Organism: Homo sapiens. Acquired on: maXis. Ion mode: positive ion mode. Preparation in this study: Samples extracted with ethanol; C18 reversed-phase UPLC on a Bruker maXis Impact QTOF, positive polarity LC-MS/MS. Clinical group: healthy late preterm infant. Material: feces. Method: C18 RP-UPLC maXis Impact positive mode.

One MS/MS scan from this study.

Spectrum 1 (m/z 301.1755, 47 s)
139.1234:100[C8H15N2+] 301.1765:27[C14H25N2O5+ (precursor)] 102.0938:12 187.1062:9 123.1159:8[C9H15+] 140.1232:7 105.0347:6[C7H5O+] 247.1465:6[C14H19N2O2+ (loss of 3 H2O)] 283.1588:5 93.0692:5[C7H9+] 179.0809:5 265.1550:5[C14H21N2O3+ (loss of 2 H2O)] 299.1568:4
Result: Ion formula probably C14H25N2O5+. Another ion of the same compound would help confirm this. Confidence 0.78.
